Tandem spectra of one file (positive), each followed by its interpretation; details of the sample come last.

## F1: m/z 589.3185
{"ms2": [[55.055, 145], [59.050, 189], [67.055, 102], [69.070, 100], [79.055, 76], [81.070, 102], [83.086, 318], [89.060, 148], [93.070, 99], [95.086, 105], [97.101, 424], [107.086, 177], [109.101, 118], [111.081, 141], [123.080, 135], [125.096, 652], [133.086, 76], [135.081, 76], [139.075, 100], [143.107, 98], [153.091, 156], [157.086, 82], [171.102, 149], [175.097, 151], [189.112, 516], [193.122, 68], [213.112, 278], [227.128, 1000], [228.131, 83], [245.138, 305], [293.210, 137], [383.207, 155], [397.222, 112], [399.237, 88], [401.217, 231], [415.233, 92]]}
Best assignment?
Best ion formula, uncertain: C29H49O12+. Another ion of the same compound would help confirm this. (p = 0.83). RT = 212 s.
Assigned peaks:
- 55.055 = C4H7+
- 59.050 = C3H7O+
- 67.055 = C5H7+
- 69.070 = C5H9+
- 79.055 = C6H7+
- 81.070 = C6H9+
- 83.086 = C6H11+
- 89.060 = C4H9O2+
- 93.070 = C7H9+
- 95.086 = C7H11+
- 97.101 = C7H13+
- 107.086 = C8H11+
- 109.101 = C8H13+
- 111.081 = C7H11O+
- 123.080 = C8H11O+
- 125.096 = C8H13O+
- 133.086 = C6H13O3+
- 135.081 = C9H11O+
- 139.075 = C8H11O2+
- 143.107 = C8H15O2+
- 153.091 = C9H13O2+
- 157.086 = C8H13O3+
- 171.102 = C9H15O3+
- 175.097 = C8H15O4+
- 189.112 = C9H17O4+
- 193.122 = C12H17O2+
- 213.112 = C11H17O4+
- 227.128 = C12H19O4+
- 245.138 = C12H21O5+
- 293.210 = C18H29O3+
- 383.207 = C20H31O7+
- 397.222 = C21H33O7+
- 399.237 = C21H35O7+
- 401.217 = C20H33O8+
- 415.233 = C21H35O8+

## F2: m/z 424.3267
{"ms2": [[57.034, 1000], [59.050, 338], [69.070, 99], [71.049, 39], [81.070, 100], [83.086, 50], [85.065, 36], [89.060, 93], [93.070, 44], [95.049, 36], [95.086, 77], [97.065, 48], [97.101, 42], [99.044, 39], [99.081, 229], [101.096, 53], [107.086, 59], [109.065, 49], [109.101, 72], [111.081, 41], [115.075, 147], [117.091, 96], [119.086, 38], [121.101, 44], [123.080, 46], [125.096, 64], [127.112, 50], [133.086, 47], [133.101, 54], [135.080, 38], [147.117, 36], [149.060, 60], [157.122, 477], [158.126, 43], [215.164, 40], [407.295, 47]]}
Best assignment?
[M+NH4]+ of C21H42O7; best candidate, uncertain: C=CCOCC(C)OCC(C)OCC(C)OCC(C)OCC(C)OCC(C)O. Class: Organooxygen compounds. (p = 0.57). RT = 213 s.
Possible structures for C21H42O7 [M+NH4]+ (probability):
- C=CCOCC(C)OCC(C)OCC(C)OCC(C)OCC(C)OCC(C)O 0.57
- C=CCOC(C)COC(C)COC(C)COC(C)COC(C)COC(C)CO (in silico) 0.03
- none of these 0.40
Assigned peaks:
- 57.034 = C3H5O+
- 59.050 = C3H7O+
- 69.070 = C5H9+
- 81.070 = C6H9+
- 83.086 = C6H11+
- 89.060 = C4H9O2+
- 93.070 = C7H9+
- 95.086 = C7H11+
- 97.065 = C6H9O+
- 97.101 = C7H13+
- 99.081 = C6H11O+
- 101.096 = C6H13O+
- 107.086 = C8H11+
- 109.065 = C7H9O+
- 109.101 = C8H13+
- 111.081 = C7H11O+
- 115.075 = C6H11O2+
- 117.091 = C6H13O2+
- 121.101 = C9H13+
- 123.080 = C8H11O+
- 125.096 = C8H13O+
- 127.112 = C8H15O+
- 133.086 = C6H13O3+
- 133.101 = C10H13+
- 149.060 = C9H9O2+
- 157.122 = C9H17O2+

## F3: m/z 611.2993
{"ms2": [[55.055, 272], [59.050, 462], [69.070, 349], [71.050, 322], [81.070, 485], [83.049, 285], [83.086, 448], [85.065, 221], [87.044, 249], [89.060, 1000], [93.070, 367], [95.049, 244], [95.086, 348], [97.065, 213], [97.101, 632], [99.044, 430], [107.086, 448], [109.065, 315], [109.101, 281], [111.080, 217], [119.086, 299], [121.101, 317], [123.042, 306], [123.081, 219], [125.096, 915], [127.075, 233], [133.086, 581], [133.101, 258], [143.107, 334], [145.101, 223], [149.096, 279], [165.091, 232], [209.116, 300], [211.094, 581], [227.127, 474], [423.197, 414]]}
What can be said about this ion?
Best ion formula, uncertain: C29H48NaO12+. RT = 213 s.
Assigned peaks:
- 55.055 = C4H7+
- 59.050 = C3H7O+
- 69.070 = C5H9+
- 71.050 = C4H7O+
- 81.070 = C6H9+
- 83.049 = C5H7O+
- 83.086 = C6H11+
- 85.065 = C5H9O+
- 87.044 = C4H7O2+
- 89.060 = C4H9O2+
- 93.070 = C7H9+
- 95.049 = C6H7O+
- 95.086 = C7H11+
- 97.065 = C6H9O+
- 97.101 = C7H13+
- 99.044 = C5H7O2+
- 107.086 = C8H11+
- 109.065 = C7H9O+
- 109.101 = C8H13+
- 111.080 = C7H11O+
- 119.086 = C9H11+
- 121.101 = C9H13+
- 123.042 = C5H8NaO2+
- 123.081 = C8H11O+
- 125.096 = C8H13O+
- 127.075 = C7H11O2+
- 133.086 = C6H13O3+
- 133.101 = C10H13+
- 143.107 = C8H15O2+
- 145.101 = C11H13+
- 149.096 = C10H13O+
- 165.091 = C10H13O2+
- 209.116 = C10H18NaO3+
- 211.094 = C9H16NaO4+
- 423.197 = C20H32NaO8+

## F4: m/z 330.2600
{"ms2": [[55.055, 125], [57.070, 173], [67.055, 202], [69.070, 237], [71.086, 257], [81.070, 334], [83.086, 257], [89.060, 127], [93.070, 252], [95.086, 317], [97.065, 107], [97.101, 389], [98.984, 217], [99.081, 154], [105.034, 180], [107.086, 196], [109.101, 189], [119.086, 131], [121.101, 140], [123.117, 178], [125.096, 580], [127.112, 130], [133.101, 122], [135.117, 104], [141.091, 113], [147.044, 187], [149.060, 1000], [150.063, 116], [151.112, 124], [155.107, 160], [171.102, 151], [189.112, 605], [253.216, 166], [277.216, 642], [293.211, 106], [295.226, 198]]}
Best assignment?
Fragments with one fitting formula: 123.117 C9H15+, 121.101 C9H13+, 119.086 C9H11+, 109.101 C8H13+, 107.086 C8H11+, 97.101 C7H13+, 95.086 C7H11+, 93.070 C7H9+, 89.060 C4H9O2+, 83.086 C6H11+, 81.070 C6H9+, 71.086 C5H11+, 69.070 C5H9+, 67.055 C5H7+, 57.070 C4H9+, 55.055 C4H7+. RT = 213 s

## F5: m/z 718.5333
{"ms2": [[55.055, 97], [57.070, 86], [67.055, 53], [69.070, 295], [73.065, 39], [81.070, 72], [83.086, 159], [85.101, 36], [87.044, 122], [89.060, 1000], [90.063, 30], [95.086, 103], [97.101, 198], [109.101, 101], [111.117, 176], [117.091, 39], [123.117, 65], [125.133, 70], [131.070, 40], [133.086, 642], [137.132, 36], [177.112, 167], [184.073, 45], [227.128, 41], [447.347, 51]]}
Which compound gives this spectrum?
Tentatively CCCCCCCCCCCOCCOCCOCCOCCOCCOCCOCCOCCOCCOCCOCCOCCO or a related isomer (C35H72O13, [M+NH4]+). (p = 0.52). RT = 213 s.
Possible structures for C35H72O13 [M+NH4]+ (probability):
- CCCCCCCCCCCOCCOCCOCCOCCOCCOCCOCCOCCOCCOCCOCCOCCO 0.24
- none of these 0.76
Assigned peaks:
- 55.055 = C4H7+
- 57.070 = C4H9+
- 67.055 = C5H7+
- 69.070 = C5H9+
- 81.070 = C6H9+
- 83.086 = C6H11+
- 87.044 = C4H7O2+
- 89.060 = C4H9O2+
- 95.086 = C7H11+
- 97.101 = C7H13+
- 109.101 = C8H13+
- 111.117 = C8H15+
- 123.117 = C9H15+
- 125.133 = C9H17+
- 131.070 = C6H11O3+
- 133.086 = C6H13O3+
- 177.112 = C8H17O4+
- 227.128 = C12H19O4+

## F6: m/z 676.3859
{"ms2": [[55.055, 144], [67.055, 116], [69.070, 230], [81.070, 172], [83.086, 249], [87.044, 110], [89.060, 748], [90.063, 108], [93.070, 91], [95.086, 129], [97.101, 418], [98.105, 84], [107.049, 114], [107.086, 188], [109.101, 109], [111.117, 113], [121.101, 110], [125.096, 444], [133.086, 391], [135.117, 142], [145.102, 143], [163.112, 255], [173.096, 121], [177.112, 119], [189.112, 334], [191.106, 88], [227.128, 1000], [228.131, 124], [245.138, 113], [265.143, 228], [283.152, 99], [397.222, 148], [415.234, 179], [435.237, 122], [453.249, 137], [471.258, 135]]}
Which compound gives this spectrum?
Candidate ion formulas, none certain: C40H54NO8+ (score 0.09, explains 100%). Fragments with one fitting formula: 145.102 C11H13+, 135.117 C10H15+, 121.101 C9H13+, 111.117 C8H15+, 109.101 C8H13+, 107.086 C8H11+, 97.101 C7H13+, 95.086 C7H11+, 93.070 C7H9+, 89.060 C4H9O2+, 87.044 C4H7O2+, 83.086 C6H11+, 81.070 C6H9+, 69.070 C5H9+, 67.055 C5H7+, 55.055 C4H7+. Possible markers: 89.060 (polyethylene glycol unit). RT = 213 s

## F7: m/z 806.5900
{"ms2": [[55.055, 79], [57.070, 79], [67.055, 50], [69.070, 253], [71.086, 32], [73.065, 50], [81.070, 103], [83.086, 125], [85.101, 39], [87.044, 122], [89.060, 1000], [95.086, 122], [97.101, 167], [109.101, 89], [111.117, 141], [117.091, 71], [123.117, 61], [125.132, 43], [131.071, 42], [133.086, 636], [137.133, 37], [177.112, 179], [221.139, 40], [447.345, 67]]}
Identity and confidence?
Best ion formula, uncertain: C39H84NO15+. This scan alone may not settle the call. (p = 0.66). RT = 214 s.
Assigned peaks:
- 55.055 = C4H7+
- 57.070 = C4H9+
- 67.055 = C5H7+
- 69.070 = C5H9+
- 73.065 = C4H9O+
- 81.070 = C6H9+
- 83.086 = C6H11+
- 87.044 = C4H7O2+
- 89.060 = C4H9O2+
- 95.086 = C7H11+
- 97.101 = C7H13+
- 109.101 = C8H13+
- 111.117 = C8H15+
- 117.091 = C6H13O2+
- 123.117 = C9H15+
- 125.132 = C9H17+
- 131.071 = C6H11O3+
- 133.086 = C6H13O3+
- 177.112 = C8H17O4+
- 221.139 = C10H21O5+

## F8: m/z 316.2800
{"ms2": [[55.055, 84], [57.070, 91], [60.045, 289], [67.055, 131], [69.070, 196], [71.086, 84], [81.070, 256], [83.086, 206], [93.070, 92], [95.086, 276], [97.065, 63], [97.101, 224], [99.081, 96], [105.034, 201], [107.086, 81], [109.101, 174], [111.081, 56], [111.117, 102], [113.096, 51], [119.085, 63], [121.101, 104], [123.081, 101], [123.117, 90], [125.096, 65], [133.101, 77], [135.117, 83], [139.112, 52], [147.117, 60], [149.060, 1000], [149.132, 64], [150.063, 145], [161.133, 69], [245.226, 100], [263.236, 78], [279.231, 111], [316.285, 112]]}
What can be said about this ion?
Fragments with one fitting formula: 111.117 C8H15+, 109.101 C8H13+, 107.086 C8H11+, 97.101 C7H13+, 95.086 C7H11+, 93.070 C7H9+, 83.086 C6H11+, 81.070 C6H9+, 71.086 C5H11+, 69.070 C5H9+, 67.055 C5H7+, 60.045 C2H6NO+, 57.070 C4H9+, 55.055 C4H7+. RT = 214 s

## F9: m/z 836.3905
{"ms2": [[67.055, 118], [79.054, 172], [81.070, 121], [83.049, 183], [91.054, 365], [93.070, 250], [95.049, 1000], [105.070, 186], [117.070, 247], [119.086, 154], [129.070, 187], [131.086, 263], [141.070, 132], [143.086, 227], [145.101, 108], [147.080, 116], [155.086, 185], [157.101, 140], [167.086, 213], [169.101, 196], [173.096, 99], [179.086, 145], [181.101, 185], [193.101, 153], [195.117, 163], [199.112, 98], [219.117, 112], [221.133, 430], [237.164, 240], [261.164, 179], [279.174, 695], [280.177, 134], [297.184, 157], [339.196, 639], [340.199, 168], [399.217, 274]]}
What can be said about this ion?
Fragments with one fitting formula: 169.101 C13H13+, 157.101 C12H13+, 155.086 C12H11+, 145.101 C11H13+, 143.086 C11H11+, 141.070 C11H9+, 131.086 C10H11+, 129.070 C10H9+, 119.086 C9H11+, 117.070 C9H9+, 105.070 C8H9+, 93.070 C7H9+, 91.054 C7H7+, 81.070 C6H9+, 79.054 C6H7+, 67.055 C5H7+. Possible markers: 91.054 (benzyl or tropylium). RT = 214 s

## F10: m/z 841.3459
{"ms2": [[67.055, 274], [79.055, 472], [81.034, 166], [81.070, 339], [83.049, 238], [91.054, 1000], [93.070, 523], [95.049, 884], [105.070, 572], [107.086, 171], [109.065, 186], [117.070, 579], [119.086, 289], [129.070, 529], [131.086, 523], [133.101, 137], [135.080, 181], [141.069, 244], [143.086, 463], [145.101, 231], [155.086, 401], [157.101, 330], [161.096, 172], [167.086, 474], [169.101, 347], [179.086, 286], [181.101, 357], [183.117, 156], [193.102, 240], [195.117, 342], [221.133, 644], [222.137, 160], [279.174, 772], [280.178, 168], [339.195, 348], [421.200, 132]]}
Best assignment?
Fragments with one fitting formula: 157.101 C12H13+, 155.086 C12H11+, 145.101 C11H13+, 143.086 C11H11+, 133.101 C10H13+, 131.086 C10H11+, 129.070 C10H9+, 119.086 C9H11+, 117.070 C9H9+, 107.086 C8H11+, 105.070 C8H9+, 93.070 C7H9+, 91.054 C7H7+, 81.070 C6H9+, 79.055 C6H7+, 67.055 C5H7+. Possible markers: 91.054 (benzyl or tropylium). RT = 214 s

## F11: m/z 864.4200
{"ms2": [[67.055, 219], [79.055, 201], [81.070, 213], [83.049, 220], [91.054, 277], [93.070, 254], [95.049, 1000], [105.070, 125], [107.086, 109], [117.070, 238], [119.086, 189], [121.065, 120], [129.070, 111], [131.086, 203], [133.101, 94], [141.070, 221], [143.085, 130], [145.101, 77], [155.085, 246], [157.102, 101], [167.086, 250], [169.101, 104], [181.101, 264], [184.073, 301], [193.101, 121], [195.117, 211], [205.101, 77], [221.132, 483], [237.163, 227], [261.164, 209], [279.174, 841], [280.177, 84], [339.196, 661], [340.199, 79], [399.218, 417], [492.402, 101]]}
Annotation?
Fragments with one fitting formula: 169.101 C13H13+, 157.102 C12H13+, 145.101 C11H13+, 143.085 C11H11+, 141.070 C11H9+, 133.101 C10H13+, 131.086 C10H11+, 129.070 C10H9+, 119.086 C9H11+, 117.070 C9H9+, 107.086 C8H11+, 105.070 C8H9+, 93.070 C7H9+, 91.054 C7H7+, 81.070 C6H9+, 79.055 C6H7+, 67.055 C5H7+. Possible markers: 91.054 (benzyl or tropylium). RT = 214 s

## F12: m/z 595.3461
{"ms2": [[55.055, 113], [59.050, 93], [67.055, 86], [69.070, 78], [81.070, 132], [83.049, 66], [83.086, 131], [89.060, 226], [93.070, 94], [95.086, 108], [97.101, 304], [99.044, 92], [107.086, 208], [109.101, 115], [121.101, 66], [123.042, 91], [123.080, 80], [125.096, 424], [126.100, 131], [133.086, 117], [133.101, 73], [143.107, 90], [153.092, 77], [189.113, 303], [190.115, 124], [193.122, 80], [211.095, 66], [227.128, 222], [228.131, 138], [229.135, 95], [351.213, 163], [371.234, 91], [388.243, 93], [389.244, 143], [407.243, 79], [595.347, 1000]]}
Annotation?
Best ion formula, uncertain: C32H51O10+. This scan alone may not settle the call. (p = 0.70). RT = 215 s.
Assigned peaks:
- 55.055 = C4H7+
- 59.050 = C3H7O+
- 67.055 = C5H7+
- 69.070 = C5H9+
- 81.070 = C6H9+
- 83.049 = C5H7O+
- 83.086 = C6H11+
- 89.060 = C4H9O2+
- 93.070 = C7H9+
- 95.086 = C7H11+
- 97.101 = C7H13+
- 99.044 = C5H7O2+
- 107.086 = C8H11+
- 109.101 = C8H13+
- 121.101 = C9H13+
- 123.080 = C8H11O+
- 125.096 = C8H13O+
- 133.086 = C6H13O3+
- 133.101 = C10H13+
- 143.107 = C8H15O2+
- 153.092 = C9H13O2+
- 189.113 = C9H17O4+
- 193.122 = C12H17O2+
- 227.128 = C12H19O4+
- 407.243 = C23H35O6+
- 595.347 = precursor

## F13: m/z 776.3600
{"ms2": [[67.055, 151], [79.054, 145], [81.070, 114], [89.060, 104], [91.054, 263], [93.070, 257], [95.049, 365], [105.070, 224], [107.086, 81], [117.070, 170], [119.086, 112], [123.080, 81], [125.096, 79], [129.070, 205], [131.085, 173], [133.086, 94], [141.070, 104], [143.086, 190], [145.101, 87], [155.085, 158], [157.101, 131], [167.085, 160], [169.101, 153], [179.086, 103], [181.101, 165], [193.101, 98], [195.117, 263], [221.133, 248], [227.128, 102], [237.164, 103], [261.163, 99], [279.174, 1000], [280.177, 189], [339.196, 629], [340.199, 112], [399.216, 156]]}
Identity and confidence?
Fragments with one fitting formula: 169.101 C13H13+, 157.101 C12H13+, 145.101 C11H13+, 143.086 C11H11+, 141.070 C11H9+, 131.085 C10H11+, 129.070 C10H9+, 119.086 C9H11+, 117.070 C9H9+, 107.086 C8H11+, 105.070 C8H9+, 93.070 C7H9+, 91.054 C7H7+, 89.060 C4H9O2+, 81.070 C6H9+, 79.054 C6H7+, 67.055 C5H7+. Possible markers: 91.054 (benzyl or tropylium). RT = 215 s

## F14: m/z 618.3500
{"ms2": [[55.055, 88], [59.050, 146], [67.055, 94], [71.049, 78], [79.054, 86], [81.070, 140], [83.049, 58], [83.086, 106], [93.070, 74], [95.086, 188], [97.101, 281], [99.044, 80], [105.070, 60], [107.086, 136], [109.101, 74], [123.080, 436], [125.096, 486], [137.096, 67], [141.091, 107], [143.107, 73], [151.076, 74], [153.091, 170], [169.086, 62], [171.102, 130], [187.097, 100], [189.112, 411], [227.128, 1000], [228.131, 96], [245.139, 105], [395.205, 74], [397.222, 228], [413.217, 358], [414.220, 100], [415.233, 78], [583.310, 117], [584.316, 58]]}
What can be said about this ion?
Candidate ion formulas, none certain: C30H52NO12+ (score 0.21, explains 93%). Neutral losses: H2O + NH3 to 583.310. Fragments with one fitting formula: 109.101 C8H13+, 107.086 C8H11+, 105.070 C8H9+, 97.101 C7H13+, 95.086 C7H11+, 93.070 C7H9+, 83.086 C6H11+, 81.070 C6H9+, 79.054 C6H7+, 67.055 C5H7+, 59.050 C3H7O+, 55.055 C4H7+. RT = 215 s

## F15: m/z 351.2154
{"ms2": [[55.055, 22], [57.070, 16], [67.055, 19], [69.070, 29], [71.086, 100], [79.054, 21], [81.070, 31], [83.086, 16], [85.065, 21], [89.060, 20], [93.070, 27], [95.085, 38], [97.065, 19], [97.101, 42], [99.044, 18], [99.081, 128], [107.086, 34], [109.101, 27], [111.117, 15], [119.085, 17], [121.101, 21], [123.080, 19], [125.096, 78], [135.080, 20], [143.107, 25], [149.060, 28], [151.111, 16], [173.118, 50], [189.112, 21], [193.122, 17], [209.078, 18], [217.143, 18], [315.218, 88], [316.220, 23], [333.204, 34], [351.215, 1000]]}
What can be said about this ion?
Best ion formula, uncertain: C20H31O5+. This scan alone may not settle the call. (p = 0.88). RT = 215 s.
Assigned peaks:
- 55.055 = C4H7+
- 57.070 = C4H9+
- 67.055 = C5H7+
- 69.070 = C5H9+
- 71.086 = C5H11+
- 79.054 = C6H7+
- 81.070 = C6H9+
- 83.086 = C6H11+
- 85.065 = C5H9O+
- 93.070 = C7H9+
- 95.085 = C7H11+
- 97.065 = C6H9O+
- 97.101 = C7H13+
- 99.044 = C5H7O2+
- 99.081 = C6H11O+
- 107.086 = C8H11+
- 109.101 = C8H13+
- 111.117 = C8H15+
- 119.085 = C9H11+
- 121.101 = C9H13+
- 123.080 = C8H11O+
- 125.096 = C8H13O+
- 135.080 = C9H11O+
- 143.107 = C8H15O2+
- 149.060 = C9H9O2+
- 151.111 = C10H15O+
- 173.118 = C9H17O3+
- 189.112 = C9H17O4+
- 193.122 = C12H17O2+
- 217.143 = C11H21O4+
- 333.204 = C20H29O4+ (loss of H2O)
- 351.215 = precursor

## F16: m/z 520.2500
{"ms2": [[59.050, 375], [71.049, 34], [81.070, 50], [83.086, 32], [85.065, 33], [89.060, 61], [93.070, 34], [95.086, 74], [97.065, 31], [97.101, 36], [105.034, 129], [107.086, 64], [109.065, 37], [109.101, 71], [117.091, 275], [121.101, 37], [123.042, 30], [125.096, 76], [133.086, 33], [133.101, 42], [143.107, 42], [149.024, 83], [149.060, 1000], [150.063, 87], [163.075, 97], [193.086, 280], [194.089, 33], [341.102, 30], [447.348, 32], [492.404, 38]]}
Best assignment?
Best ion formula, uncertain: C27H38NO9+. (p = 0.56). RT = 216 s.
Assigned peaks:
- 59.050 = C3H7O+
- 81.070 = C6H9+
- 89.060 = C4H9O2+
- 95.086 = C7H11+
- 105.034 = C7H5O+
- 107.086 = C8H11+
- 109.101 = C8H13+
- 117.091 = C6H13O2+
- 125.096 = C8H13O+
- 133.101 = C10H13+
- 143.107 = C8H15O2+
- 149.024 = C8H5O3+
- 149.060 = C9H9O2+
- 163.075 = C10H11O2+
- 193.086 = C11H13O3+

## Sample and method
Organism: Homo sapiens
Mass spectrometer: Q Exactive
Study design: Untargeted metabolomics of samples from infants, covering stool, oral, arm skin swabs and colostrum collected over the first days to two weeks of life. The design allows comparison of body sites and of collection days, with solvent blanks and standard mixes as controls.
This injection: method: C18 reverse phase, positive ESI, Q Exactive; material: oral cavity swab; extract: ethanol-water (9:1)
MassIVE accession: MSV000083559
